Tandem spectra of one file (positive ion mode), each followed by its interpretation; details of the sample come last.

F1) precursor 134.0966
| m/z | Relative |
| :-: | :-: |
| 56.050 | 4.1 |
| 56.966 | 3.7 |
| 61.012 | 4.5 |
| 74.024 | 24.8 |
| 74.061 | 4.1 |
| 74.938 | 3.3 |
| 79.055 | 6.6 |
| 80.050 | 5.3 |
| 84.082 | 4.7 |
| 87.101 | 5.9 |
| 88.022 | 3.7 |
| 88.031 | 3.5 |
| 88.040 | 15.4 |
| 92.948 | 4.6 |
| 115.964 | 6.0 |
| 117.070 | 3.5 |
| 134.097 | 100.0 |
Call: Ion formula probably C9H12N+. May be an in-source fragment. Retention time: 47 s.

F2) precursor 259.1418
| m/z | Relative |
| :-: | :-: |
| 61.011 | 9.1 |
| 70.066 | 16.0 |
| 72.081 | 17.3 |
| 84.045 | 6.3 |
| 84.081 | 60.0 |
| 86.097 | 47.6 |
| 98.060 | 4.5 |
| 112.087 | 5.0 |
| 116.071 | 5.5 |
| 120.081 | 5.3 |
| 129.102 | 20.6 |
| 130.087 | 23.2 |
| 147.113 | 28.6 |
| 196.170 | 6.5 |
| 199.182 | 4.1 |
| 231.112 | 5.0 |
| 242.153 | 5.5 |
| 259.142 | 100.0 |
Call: C13H20N2NaO2+; most likely C13H20N2O2 as [M+Na]+. No structure assigned. This ion alone may not settle the call. (p = 0.88). Retention time: 47 s.
Annotated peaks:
- 259.142 = C13H20N2NaO2+ precursor
- 147.113 = C6H15N2O2+
- 130.087 = C6H12NO2+
- 129.102 = C6H13N2O+
- 120.081 = C8H10N+
- 116.071 = C5H10NO2+
- 98.060 = C5H8NO+
- 86.097 = C5H12N+
- 84.081 = C5H10N+
- 84.045 = C4H6NO+
- 72.081 = C4H10N+
- 70.066 = C4H8N+

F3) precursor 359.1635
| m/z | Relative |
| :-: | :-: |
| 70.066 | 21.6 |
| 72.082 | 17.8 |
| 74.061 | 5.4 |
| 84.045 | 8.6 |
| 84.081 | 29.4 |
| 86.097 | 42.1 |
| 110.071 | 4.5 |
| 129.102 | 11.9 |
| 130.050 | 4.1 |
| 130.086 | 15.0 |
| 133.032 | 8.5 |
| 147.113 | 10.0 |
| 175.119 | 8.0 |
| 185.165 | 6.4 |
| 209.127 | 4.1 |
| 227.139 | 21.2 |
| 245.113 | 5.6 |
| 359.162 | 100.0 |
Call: Candidate ion formulas, none certain: C16H27N2O5S+ (score 0.21, explains 89%). Small ions: 147.113 C6H15N2O2+, 130.086 C6H12NO2+, 130.050 C5H8NO3+, 129.102 C6H13N2O+, 110.071 C5H8N3+, 86.097 C5H12N+, 84.081 C5H10N+, 84.045 C4H6NO+, 74.061 C3H8NO+, 72.082 C4H10N+, 70.066 C4H8N+. Possible markers: 86.097 (leucine or isoleucine immonium), 84.081 (lysine or pipecolate immonium), 84.045 (glutamate or glutamine fragment). Retention time: 48 s.

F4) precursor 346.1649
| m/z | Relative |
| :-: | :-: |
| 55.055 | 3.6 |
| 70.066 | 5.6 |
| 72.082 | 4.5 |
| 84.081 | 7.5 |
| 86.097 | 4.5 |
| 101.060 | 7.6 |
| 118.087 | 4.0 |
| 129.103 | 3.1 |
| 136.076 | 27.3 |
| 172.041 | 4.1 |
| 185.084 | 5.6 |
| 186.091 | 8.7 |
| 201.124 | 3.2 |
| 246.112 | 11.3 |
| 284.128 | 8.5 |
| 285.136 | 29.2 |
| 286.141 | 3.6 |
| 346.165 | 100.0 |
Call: Small ions: 129.103 C6H13N2O+, 118.087 C5H12NO2+, 101.060 C5H9O2+, 86.097 C5H12N+, 84.081 C5H10N+, 72.082 C4H10N+, 70.066 C4H8N+, 55.055 C4H7+. Possible markers: 86.097 (leucine or isoleucine immonium), 84.081 (lysine or pipecolate immonium), 70.066 (proline immonium). Retention time: 48 s.

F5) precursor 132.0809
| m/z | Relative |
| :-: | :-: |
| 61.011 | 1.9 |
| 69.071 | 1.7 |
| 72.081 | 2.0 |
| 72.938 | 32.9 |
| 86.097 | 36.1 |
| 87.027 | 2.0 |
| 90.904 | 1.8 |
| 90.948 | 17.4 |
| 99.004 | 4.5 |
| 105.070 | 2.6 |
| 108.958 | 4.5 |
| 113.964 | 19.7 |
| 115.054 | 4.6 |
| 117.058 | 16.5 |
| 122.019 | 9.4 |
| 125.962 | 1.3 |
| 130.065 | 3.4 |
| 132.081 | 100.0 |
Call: Ion formula probably C9H10N+. Retention time: 48 s.

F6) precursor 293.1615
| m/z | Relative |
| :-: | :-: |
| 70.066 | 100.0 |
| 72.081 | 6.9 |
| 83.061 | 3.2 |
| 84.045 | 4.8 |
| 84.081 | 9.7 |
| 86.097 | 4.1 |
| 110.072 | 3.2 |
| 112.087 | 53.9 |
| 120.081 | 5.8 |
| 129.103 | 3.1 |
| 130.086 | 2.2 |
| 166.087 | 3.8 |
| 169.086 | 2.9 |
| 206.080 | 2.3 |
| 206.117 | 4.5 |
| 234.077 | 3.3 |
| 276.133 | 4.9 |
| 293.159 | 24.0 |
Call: Ion formula probably C14H21N4O3+. (p = 0.58). Retention time: 49 s.
Annotated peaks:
- 293.159 = C14H21N4O3+ precursor
- 206.117 = C12H16NO2+
- 120.081 = C8H10N+
- 112.087 = C5H10N3+
- 86.097 = C5H12N+
- 84.081 = C5H10N+
- 84.045 = C4H6NO+
- 72.081 = C4H10N+
- 70.066 = C4H8N+

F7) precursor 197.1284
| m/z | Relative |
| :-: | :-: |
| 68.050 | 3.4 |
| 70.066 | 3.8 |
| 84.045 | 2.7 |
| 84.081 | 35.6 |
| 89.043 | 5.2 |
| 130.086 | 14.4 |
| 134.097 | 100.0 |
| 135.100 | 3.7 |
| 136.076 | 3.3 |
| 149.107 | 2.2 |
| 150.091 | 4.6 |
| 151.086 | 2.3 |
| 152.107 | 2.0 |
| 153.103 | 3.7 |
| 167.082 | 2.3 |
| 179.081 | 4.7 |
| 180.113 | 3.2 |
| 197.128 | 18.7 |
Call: [M+H]+ of C10H16N2O2; best candidate, uncertain: alpha-Amino-1H-pyrrole-1-hexanoic acid, NC(CCCCn1cccc1)C(=O)O. Class: Carboxylic acids and derivatives. (p = 0.69). Retention time: 49 s.
Candidates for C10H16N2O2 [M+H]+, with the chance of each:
- 0.69 alpha-Amino-1H-pyrrole-1-hexanoic acid, NC(CCCCn1cccc1)C(=O)O
- 0.31 none of these
Annotated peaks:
- 197.128 = C10H17N2O2+ precursor
- 150.091 = C9H12NO+
- 134.097 = C9H12N+
- 130.086 = C6H12NO2+
- 84.081 = C5H10N+

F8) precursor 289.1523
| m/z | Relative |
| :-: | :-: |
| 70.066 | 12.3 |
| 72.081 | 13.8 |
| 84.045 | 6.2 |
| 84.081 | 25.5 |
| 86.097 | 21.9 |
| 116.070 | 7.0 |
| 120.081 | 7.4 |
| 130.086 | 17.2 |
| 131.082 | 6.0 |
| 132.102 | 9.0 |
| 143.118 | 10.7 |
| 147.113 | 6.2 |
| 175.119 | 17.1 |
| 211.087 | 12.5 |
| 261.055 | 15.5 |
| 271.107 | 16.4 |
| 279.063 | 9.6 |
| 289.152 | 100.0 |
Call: Likely COc1cc(CCC(=O)NCCCCN)ccc1O (C14H22N2O3, [M+Na]+). Class: Phenols. This ion alone may not settle the call. (p = 0.71). Retention time: 50 s.
Annotated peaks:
- 289.152 = C14H22N2NaO3+ precursor
- 147.113 = C6H15N2O2+
- 143.118 = C7H15N2O+ (piece *CCC(=O)NCCCCN)
- 132.102 = C6H14NO2+
- 131.082 = C5H11N2O2+
- 130.086 = C6H12NO2+
- 120.081 = C8H10N+
- 116.070 = C5H10NO2+
- 86.097 = C5H12N+
- 84.081 = C5H10N+
- 84.045 = C4H6NO+
- 72.081 = C4H10N+ (piece *CCCCN)
- 70.066 = C4H8N+

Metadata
Organism: Rattus norvegicus
MS platform: Q Exactive
Sample: time: time point 1; latitude and longitude as deposited: 42.06 N, 87.67 W; strain: Sprague Dawley; material: feces; extract: methanol-water methanol-water (1:1); method: C18 reverse phase, positive mode, Q Exactive; treatment: prebiotic diet (GOS and polydextrose)
Study: ONR Primary - Stool and Plasma
MassIVE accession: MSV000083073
